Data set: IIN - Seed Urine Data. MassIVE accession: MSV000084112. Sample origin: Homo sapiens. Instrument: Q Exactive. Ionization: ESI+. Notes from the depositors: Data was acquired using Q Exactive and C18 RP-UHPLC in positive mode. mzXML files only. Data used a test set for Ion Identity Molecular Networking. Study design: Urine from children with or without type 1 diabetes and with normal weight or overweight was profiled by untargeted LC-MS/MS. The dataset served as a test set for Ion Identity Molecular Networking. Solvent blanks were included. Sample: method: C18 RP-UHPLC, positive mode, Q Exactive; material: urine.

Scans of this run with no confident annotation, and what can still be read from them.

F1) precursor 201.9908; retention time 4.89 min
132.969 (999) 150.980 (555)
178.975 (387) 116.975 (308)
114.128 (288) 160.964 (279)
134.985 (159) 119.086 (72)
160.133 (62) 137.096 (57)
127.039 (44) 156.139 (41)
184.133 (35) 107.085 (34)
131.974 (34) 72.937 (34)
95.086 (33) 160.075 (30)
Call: Likely inorganic or metal-containing ion.

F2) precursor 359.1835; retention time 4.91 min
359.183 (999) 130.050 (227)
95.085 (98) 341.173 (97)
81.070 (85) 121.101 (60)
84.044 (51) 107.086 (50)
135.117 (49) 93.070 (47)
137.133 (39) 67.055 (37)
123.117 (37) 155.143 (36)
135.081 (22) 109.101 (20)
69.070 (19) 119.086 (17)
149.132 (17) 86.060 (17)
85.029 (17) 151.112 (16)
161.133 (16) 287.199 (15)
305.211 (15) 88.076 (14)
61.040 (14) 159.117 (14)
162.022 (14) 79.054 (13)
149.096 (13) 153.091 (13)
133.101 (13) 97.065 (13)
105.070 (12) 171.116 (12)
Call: Ion C19H28NaO5+, likely [M+Na]+ of C19H28O5; structure open.
Assigned peaks: m/z 359.183 precursor | m/z 341.173 C19H26NaO4+ (H2O lost) | m/z 287.199 C17H28NaO2+ (C2O3 lost) | m/z 171.116 C13H15+ (C6H13NaO5 lost) | m/z 159.117 C12H15+ | m/z 155.143 C10H19O+ | m/z 153.091 C9H13O2+ | m/z 151.112 C10H15O+ | m/z 149.132 C11H17+ | m/z 149.096 C10H13O+ | m/z 137.133 C10H17+ | m/z 135.117 C10H15+ | m/z 135.081 C9H11O+ | m/z 133.101 C10H13+ | m/z 123.117 C9H15+ | m/z 121.101 C9H13+ | m/z 119.086 C9H11+ | m/z 109.101 C8H13+ | m/z 107.086 C8H11+ | m/z 105.070 C8H9+ | m/z 97.065 C6H9O+ | m/z 95.085 C7H11+ | m/z 93.070 C7H9+ | m/z 85.029 C4H5O2+ | m/z 81.070 C6H9+ | m/z 79.054 C6H7+ | m/z 69.070 C5H9+ | m/z 67.055 C5H7+

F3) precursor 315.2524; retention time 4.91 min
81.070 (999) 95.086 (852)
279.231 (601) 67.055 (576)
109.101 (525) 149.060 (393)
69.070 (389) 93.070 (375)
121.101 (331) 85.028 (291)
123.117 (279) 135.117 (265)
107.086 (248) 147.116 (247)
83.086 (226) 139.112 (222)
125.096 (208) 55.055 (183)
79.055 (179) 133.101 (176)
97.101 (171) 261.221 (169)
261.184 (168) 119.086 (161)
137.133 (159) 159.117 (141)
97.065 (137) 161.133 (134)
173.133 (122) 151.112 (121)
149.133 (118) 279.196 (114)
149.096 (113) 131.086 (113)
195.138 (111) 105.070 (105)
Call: Tentatively the lipid FA 18:1;O2 (C18H34O4, [M+H]+).
Assigned peaks: m/z 279.231 C18H31O2+ (2 H2O lost) | m/z 261.221 C18H29O+ (3 H2O lost) | m/z 173.133 C13H17+ (C5H18O4 lost) | m/z 161.133 C12H17+ (C6H18O4 lost) | m/z 159.117 C12H15+ (C6H20O4 lost) | m/z 151.112 C10H15O+ (C8H20O3 lost) | m/z 149.133 C11H17+ (C7H18O4 lost) | m/z 149.096 C10H13O+ (C8H22O3 lost) | m/z 147.116 C11H15+ (C7H20O4 lost) | m/z 139.112 C9H15O+ (C9H20O3 lost) | m/z 137.133 C10H17+ (C8H18O4 lost) | m/z 135.117 C10H15+ (C8H20O4 lost) | m/z 133.101 C10H13+ (C8H22O4 lost) | m/z 131.086 C10H11+ (C8H24O4 lost) | m/z 125.096 C8H13O+ (C10H22O3 lost) | m/z 123.117 C9H15+ (C9H20O4 lost) | m/z 121.101 C9H13+ (C9H22O4 lost) | m/z 119.086 C9H11+ (C9H24O4 lost) | m/z 109.101 C8H13+ | m/z 107.086 C8H11+ | m/z 105.070 C8H9+ | m/z 97.101 C7H13+ | m/z 97.065 C6H9O+ | m/z 95.086 C7H11+ | m/z 93.070 C7H9+ | m/z 85.028 C4H5O2+ | m/z 83.086 C6H11+ | m/z 81.070 C6H9+ | m/z 79.055 C6H7+ | m/z 69.070 C5H9+ | m/z 67.055 C5H7+ | m/z 55.055 C4H7+

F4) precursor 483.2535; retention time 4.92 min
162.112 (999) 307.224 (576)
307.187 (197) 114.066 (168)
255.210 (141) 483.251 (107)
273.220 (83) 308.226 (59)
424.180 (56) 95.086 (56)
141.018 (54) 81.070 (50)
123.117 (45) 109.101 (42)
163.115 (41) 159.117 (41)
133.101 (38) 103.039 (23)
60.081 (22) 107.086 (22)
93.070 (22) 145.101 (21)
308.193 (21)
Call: By mass alone: 95.086 C7H11+, 81.070 C6H9+.

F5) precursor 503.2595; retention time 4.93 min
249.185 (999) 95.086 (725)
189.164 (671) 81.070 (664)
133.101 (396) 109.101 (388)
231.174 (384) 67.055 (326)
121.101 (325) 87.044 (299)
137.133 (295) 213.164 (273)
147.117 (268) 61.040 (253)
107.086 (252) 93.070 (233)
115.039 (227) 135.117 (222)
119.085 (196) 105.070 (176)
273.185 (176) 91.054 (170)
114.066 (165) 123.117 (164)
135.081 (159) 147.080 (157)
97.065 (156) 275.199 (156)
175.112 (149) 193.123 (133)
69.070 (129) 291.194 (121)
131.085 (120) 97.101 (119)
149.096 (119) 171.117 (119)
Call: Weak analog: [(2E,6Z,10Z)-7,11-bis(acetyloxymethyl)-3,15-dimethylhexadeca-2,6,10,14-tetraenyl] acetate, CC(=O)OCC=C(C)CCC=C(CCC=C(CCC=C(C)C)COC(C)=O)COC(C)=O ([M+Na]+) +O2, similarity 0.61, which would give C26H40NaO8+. Ranked ion formulas (unconfirmed): C23H39N2O10+ (100% of fragment height). By mass alone: 171.117 C13H15+, 149.096 C10H13O+, 147.117 C11H15+, 137.133 C10H17+, 135.117 C10H15+, 135.081 C9H11O+, 133.101 C10H13+, 131.085 C10H11+, 123.117 C9H15+, 121.101 C9H13+, 119.085 C9H11+, 115.039 C5H7O3+, 109.101 C8H13+, 107.086 C8H11+, 105.070 C8H9+, 97.101 C7H13+, 95.086 C7H11+, 93.070 C7H9+, 91.054 C7H7+, 87.044 C4H7O2+, 81.070 C6H9+, 69.070 C5H9+, 67.055 C5H7+.

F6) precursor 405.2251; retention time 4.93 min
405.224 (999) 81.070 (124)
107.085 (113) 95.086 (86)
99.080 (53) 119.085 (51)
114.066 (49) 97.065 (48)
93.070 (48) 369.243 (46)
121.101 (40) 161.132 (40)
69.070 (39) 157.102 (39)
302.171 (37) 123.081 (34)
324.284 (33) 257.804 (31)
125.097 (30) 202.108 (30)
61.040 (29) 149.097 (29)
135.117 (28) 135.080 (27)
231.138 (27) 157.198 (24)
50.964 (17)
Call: Tentative composition C21H34NaO6+. This ion alone may not settle the call.
Assigned peaks: m/z 405.224 precursor | m/z 231.138 C15H19O2+ (C6H15NaO4 lost) | m/z 161.132 C12H17+ | m/z 157.102 C12H13+ | m/z 149.097 C10H13O+ | m/z 135.117 C10H15+ | m/z 135.080 C9H11O+ | m/z 125.097 C8H13O+ | m/z 123.081 C8H11O+ | m/z 121.101 C9H13+ | m/z 119.085 C9H11+ | m/z 107.085 C8H11+ | m/z 99.080 C6H11O+ | m/z 97.065 C6H9O+ | m/z 95.086 C7H11+ | m/z 93.070 C7H9+ | m/z 81.070 C6H9+ | m/z 69.070 C5H9+

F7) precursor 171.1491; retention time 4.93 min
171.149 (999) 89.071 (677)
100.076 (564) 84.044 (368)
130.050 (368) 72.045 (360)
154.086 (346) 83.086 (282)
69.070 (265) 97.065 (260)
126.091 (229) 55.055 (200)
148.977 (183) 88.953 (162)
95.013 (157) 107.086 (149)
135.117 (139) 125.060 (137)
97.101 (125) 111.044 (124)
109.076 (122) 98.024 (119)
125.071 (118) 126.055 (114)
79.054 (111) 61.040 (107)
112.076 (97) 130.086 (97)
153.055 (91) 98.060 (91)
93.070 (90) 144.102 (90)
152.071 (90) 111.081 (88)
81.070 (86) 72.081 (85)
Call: Tentative composition C9H19N2O+.
Assigned peaks: m/z 171.149 precursor | m/z 126.091 C7H12NO+ (C2H7N lost) | m/z 112.076 C6H10NO+ (C3H9N lost) | m/z 111.081 C7H11O+ (C2H8N2 lost) | m/z 109.076 C6H9N2+ (C3H10O lost) | m/z 107.086 C8H11+ (CH8N2O lost) | m/z 100.076 C5H10NO+ (C4H9N lost) | m/z 98.060 C5H8NO+ (C4H11N lost) | m/z 97.101 C7H13+ (C2H6N2O lost) | m/z 97.065 C6H9O+ (C3H10N2 lost) | m/z 93.070 C7H9+ (C2H10N2O lost) | m/z 89.071 C3H9N2O+ (C6H10 lost) | m/z 84.044 C4H6NO+ (C5H13N lost) | m/z 83.086 C6H11+ (C3H8N2O lost) | m/z 81.070 C6H9+ (C3H10N2O lost) | m/z 79.054 C6H7+ (C3H12N2O lost) | m/z 72.081 C4H10N+ (C5H9NO lost) | m/z 72.045 C3H6NO+ (C6H13N lost) | m/z 69.070 C5H9+ (C4H10N2O lost) | m/z 55.055 C4H7+ (C5H12N2O lost)

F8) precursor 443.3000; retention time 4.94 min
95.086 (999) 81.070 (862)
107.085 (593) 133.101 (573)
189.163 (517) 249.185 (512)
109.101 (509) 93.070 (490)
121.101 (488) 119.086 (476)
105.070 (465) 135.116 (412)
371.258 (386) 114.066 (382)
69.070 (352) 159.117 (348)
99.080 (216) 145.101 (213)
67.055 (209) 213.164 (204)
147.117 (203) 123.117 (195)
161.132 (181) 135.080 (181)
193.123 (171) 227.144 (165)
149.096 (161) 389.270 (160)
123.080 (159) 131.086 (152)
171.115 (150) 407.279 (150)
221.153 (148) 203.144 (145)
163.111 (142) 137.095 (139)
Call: Ranked ion formulas (unconfirmed): C24H43O7+ (95% of fragment height). If right, neutral C24H42O7, [M+H]+. If C24H43O7+: fragments: 407.279 C24H39O5+, 389.270 C24H37O4+, 371.258 C24H35O3+, 249.185 C16H25O2+, 221.153 C14H21O2+, 213.164 C16H21+, 203.144 C14H19O+, 193.123 C12H17O2+, 189.163 C14H21+, 163.111 C11H15O+, 161.132 C12H17+, 159.117 C12H15+, 149.096 C10H13O+, 147.117 C11H15+, 145.101 C11H13+, 137.095 C9H13O+, 135.116 C10H15+, 135.080 C9H11O+, 133.101 C10H13+, 131.086 C10H11+, 123.117 C9H15+, 123.080 C8H11O+, 121.101 C9H13+, 119.086 C9H11+, 109.101 C8H13+, 107.085 C8H11+, 105.070 C8H9+, 99.080 C6H11O+, 95.086 C7H11+, 93.070 C7H9+, 81.070 C6H9+, 69.070 C5H9+, 67.055 C5H7+. Precursor loses 2 H2O to 407.279, 3 H2O to 389.270.

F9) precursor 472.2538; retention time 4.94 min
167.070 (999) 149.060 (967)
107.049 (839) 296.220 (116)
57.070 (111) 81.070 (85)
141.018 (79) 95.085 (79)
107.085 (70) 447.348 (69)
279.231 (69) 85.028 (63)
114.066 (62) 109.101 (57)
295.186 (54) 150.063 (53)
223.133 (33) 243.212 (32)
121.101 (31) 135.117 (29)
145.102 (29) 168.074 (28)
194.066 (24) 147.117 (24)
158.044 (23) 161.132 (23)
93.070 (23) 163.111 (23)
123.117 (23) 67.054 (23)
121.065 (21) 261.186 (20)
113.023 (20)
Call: Ion C23H38NO9+, likely [M+NH4]+ of C23H34O9; structure open.
Assigned peaks: m/z 296.220 C17H30NO3+ (C6H8O6 lost) | m/z 279.231 C18H31O2+ (C5H7NO7 lost) | m/z 167.070 C9H11O3+ | m/z 149.060 C9H9O2+ | m/z 141.018 C6H5O4+ | m/z 109.101 C8H13+ | m/z 107.085 C8H11+ | m/z 107.049 C7H7O+ | m/z 95.085 C7H11+ | m/z 85.028 C4H5O2+ | m/z 81.070 C6H9+ | m/z 57.070 C4H9+
Structure candidates for C23H34O9 [M+NH4]+, most likely first: CC(C)(C)c1cc(CCC(=O)OC2OC(C(=O)O)C(O)C(O)C2O)cc(C(C)(C)C)c1O (in silico), p=0.19 | none of these, p=0.81

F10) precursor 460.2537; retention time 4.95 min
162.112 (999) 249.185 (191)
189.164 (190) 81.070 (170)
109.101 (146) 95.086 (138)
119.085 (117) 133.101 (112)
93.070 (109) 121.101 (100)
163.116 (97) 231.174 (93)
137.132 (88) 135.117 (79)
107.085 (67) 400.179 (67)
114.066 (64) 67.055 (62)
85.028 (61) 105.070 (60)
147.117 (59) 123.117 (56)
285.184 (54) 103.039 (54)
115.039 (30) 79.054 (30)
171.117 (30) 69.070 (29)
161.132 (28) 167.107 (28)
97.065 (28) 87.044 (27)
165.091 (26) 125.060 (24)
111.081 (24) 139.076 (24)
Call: The ion is C22H38NO9+. A better scan would help confirm this.
Assigned peaks: m/z 285.184 C19H25O2+ (C3H13NO7 lost) | m/z 249.185 C16H25O2+ | m/z 231.174 C16H23O+ | m/z 189.164 C14H21+ | m/z 162.112 C7H16NO3+ | m/z 147.117 C11H15+ | m/z 137.132 C10H17+ | m/z 135.117 C10H15+ | m/z 133.101 C10H13+ | m/z 123.117 C9H15+ | m/z 121.101 C9H13+ | m/z 119.085 C9H11+ | m/z 109.101 C8H13+ | m/z 107.085 C8H11+ | m/z 105.070 C8H9+ | m/z 103.039 C4H7O3+ | m/z 95.086 C7H11+ | m/z 93.070 C7H9+ | m/z 85.028 C4H5O2+ | m/z 81.070 C6H9+ | m/z 67.055 C5H7+

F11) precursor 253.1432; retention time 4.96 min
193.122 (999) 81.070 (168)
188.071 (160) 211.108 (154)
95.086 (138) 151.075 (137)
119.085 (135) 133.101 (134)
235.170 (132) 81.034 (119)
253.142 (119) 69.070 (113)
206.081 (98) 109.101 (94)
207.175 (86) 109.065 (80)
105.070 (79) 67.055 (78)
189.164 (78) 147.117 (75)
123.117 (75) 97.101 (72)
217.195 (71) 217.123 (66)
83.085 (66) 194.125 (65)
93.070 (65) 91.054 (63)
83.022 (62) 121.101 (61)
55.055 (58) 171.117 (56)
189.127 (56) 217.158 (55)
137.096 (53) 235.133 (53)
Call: Ion C14H21O4+, likely [M+H]+ of C14H20O4; structure open.
Assigned peaks: m/z 253.142 precursor | m/z 235.133 C14H19O3+ (H2O lost) | m/z 217.123 C14H17O2+ (2 H2O lost) | m/z 193.122 C12H17O2+ (C2H4O2 lost) | m/z 189.127 C13H17O+ (CH2O2 + H2O lost) | m/z 171.117 C13H15+ (CH6O4 lost) | m/z 151.075 C9H11O2+ (C5H10O2 lost) | m/z 147.117 C11H15+ (C3H6O4 lost) | m/z 137.096 C9H13O+ (C5H8O3 lost) | m/z 133.101 C10H13+ (C4H8O4 lost) | m/z 123.117 C9H15+ (C5H6O4 lost) | m/z 121.101 C9H13+ (C5H8O4 lost) | m/z 119.085 C9H11+ (C5H10O4 lost) | m/z 109.101 C8H13+ (C6H8O4 lost) | m/z 109.065 C7H9O+ (C7H12O3 lost) | m/z 105.070 C8H9+ (C6H12O4 lost) | m/z 97.101 C7H13+ (C7H8O4 lost) | m/z 95.086 C7H11+ (C7H10O4 lost) | m/z 93.070 C7H9+ (C7H12O4 lost) | m/z 91.054 C7H7+ (C7H14O4 lost) | m/z 83.085 C6H11+ (C8H10O4 lost) | m/z 81.070 C6H9+ (C8H12O4 lost) | m/z 81.034 C5H5O+ (C9H16O3 lost) | m/z 69.070 C5H9+ (C9H12O4 lost) | m/z 67.055 C5H7+ (C9H14O4 lost) | m/z 55.055 C4H7+ (C10H14O4 lost)

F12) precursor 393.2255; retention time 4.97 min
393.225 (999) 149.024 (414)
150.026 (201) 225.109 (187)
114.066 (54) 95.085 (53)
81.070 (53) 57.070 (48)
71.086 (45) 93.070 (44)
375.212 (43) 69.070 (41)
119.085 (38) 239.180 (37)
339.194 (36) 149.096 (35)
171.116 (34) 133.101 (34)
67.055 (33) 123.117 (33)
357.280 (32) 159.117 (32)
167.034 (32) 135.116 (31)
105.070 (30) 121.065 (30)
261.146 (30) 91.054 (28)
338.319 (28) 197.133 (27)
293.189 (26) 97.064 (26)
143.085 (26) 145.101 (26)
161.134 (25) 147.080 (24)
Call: Ion C20H34NaO6+, likely [M+Na]+ of C20H34O6; structure open.
Assigned peaks: m/z 393.225 precursor | m/z 375.212 C20H32NaO5+ (H2O lost) | m/z 261.146 C14H22NaO3+ (C6H12O3 lost) | m/z 239.180 C18H23+ (C2H11NaO6 lost) | m/z 225.109 C10H18NaO4+ (C10H16O2 lost) | m/z 197.133 C15H17+ (C5H17NaO6 lost) | m/z 171.116 C13H15+ | m/z 167.034 C8H7O4+ | m/z 159.117 C12H15+ | m/z 149.096 C10H13O+ | m/z 149.024 C8H5O3+ | m/z 147.080 C10H11O+ | m/z 145.101 C11H13+ | m/z 143.085 C11H11+ | m/z 135.116 C10H15+ | m/z 133.101 C10H13+ | m/z 123.117 C9H15+ | m/z 121.065 C8H9O+ | m/z 119.085 C9H11+ | m/z 105.070 C8H9+ | m/z 97.064 C6H9O+ | m/z 95.085 C7H11+ | m/z 93.070 C7H9+ | m/z 91.054 C7H7+ | m/z 81.070 C6H9+ | m/z 71.086 C5H11+ | m/z 69.070 C5H9+ | m/z 67.055 C5H7+ | m/z 57.070 C4H9+

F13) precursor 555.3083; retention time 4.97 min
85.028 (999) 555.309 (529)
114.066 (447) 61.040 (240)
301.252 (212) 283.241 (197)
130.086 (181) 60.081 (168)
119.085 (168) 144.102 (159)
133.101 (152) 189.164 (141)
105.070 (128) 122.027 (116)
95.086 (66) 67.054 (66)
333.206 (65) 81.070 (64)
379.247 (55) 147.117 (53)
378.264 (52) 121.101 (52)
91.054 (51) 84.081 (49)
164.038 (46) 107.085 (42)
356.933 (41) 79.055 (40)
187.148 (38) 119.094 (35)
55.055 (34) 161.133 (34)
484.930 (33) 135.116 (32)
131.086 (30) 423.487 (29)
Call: By mass alone: 147.117 C11H15+, 144.102 C7H14NO2+, 133.101 C10H13+, 121.101 C9H13+, 119.085 C9H11+, 105.070 C8H9+, 95.086 C7H11+, 91.054 C7H7+, 85.028 C4H5O2+, 81.070 C6H9+, 67.054 C5H7+, 60.081 C3H10N+.

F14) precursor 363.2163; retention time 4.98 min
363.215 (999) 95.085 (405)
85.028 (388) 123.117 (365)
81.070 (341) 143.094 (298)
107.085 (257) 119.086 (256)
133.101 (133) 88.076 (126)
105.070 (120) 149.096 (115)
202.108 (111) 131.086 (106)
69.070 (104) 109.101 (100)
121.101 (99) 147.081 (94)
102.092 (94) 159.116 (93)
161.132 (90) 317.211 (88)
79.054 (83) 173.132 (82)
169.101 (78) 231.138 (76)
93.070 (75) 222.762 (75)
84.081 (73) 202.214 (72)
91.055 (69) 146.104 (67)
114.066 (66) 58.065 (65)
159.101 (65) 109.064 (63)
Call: Precursor loses CH2O2 to 317.211. By mass alone: 173.132 C13H17+, 169.101 C13H13+, 161.132 C12H17+, 149.096 C10H13O+, 133.101 C10H13+, 131.086 C10H11+, 123.117 C9H15+, 121.101 C9H13+, 119.086 C9H11+, 114.066 C4H8N3O+, 109.101 C8H13+, 107.085 C8H11+, 105.070 C8H9+, 102.092 C5H12NO+, 95.085 C7H11+, 93.070 C7H9+, 91.055 C7H7+, 88.076 C4H10NO+, 85.028 C4H5O2+, 84.081 C5H10N+, 81.070 C6H9+, 79.054 C6H7+, 69.070 C5H9+, 58.065 C3H8N+.

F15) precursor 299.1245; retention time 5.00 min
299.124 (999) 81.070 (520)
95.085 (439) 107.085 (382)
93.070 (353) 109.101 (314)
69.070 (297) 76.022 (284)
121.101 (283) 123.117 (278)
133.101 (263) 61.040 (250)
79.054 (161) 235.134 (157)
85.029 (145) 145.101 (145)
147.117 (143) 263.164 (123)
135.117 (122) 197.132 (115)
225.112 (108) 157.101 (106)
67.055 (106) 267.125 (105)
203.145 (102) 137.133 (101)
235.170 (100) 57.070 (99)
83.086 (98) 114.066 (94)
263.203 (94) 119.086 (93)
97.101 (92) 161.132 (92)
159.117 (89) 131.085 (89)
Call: Tentative composition C16H20NaO4+. This ion alone may not settle the call.
Assigned peaks: m/z 299.124 precursor | m/z 235.134 C14H19O3+ (C2HNaO lost) | m/z 225.112 C12H17O4+ (C4H3Na lost) | m/z 197.132 C15H17+ (CH3NaO4 lost) | m/z 161.132 C12H17+ (C4H3NaO4 lost) | m/z 159.117 C12H15+ (C4H5NaO4 lost) | m/z 157.101 C12H13+ (C4H7NaO4 lost) | m/z 147.117 C11H15+ (C5H5NaO4 lost) | m/z 145.101 C11H13+ (C5H7NaO4 lost) | m/z 137.133 C10H17+ (C6H3NaO4 lost) | m/z 135.117 C10H15+ (C6H5NaO4 lost) | m/z 133.101 C10H13+ (C6H7NaO4 lost) | m/z 131.085 C10H11+ (C6H9NaO4 lost) | m/z 123.117 C9H15+ (C7H5NaO4 lost) | m/z 121.101 C9H13+ (C7H7NaO4 lost) | m/z 119.086 C9H11+ (C7H9NaO4 lost) | m/z 109.101 C8H13+ (C8H7NaO4 lost) | m/z 107.085 C8H11+ (C8H9NaO4 lost) | m/z 97.101 C7H13+ | m/z 95.085 C7H11+ | m/z 93.070 C7H9+ | m/z 85.029 C4H5O2+ | m/z 83.086 C6H11+ | m/z 81.070 C6H9+ | m/z 79.054 C6H7+ | m/z 69.070 C5H9+ | m/z 67.055 C5H7+ | m/z 57.070 C4H9+

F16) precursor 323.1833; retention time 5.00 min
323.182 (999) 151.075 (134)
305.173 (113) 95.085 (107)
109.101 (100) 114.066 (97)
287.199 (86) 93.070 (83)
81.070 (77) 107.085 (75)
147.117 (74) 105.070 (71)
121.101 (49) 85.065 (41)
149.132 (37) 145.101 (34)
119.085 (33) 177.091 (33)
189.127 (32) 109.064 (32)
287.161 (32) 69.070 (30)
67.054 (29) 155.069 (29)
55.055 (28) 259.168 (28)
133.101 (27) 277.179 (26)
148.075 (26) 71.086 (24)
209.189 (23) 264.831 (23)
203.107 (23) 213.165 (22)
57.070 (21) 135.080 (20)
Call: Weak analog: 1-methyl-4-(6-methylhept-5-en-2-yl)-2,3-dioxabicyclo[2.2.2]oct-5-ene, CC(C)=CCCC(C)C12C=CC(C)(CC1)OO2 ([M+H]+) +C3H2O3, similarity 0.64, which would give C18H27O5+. Ranked ion formulas (unconfirmed): C18H27O5+ (84% of fragment height); C14H23N6O3+ (94% of fragment height); C16H28NaO5+ (88% of fragment height). If C18H27O5+: fragment formulas: 305.173 C18H25O4+, 277.179 C17H25O3+, 259.168 C17H23O2+, 209.189 C14H25O+, 203.107 C13H15O2+, 189.127 C13H17O+, 177.091 C11H13O2+, 151.075 C9H11O2+, 149.132 C11H17+, 147.117 C11H15+, 145.101 C11H13+, 135.080 C9H11O+, 133.101 C10H13+, 121.101 C9H13+, 119.085 C9H11+, 109.101 C8H13+, 109.064 C7H9O+, 107.085 C8H11+, 105.070 C8H9+, 95.085 C7H11+, 93.070 C7H9+, 85.065 C5H9O+, 81.070 C6H9+, 71.086 C5H11+, 69.070 C5H9+, 67.054 C5H7+, 57.070 C4H9+, 55.055 C4H7+. Precursor loses H2O to 305.173, 2 H2O to 287.161, CH2O2 to 277.179, CH2O2 + H2O to 259.168.
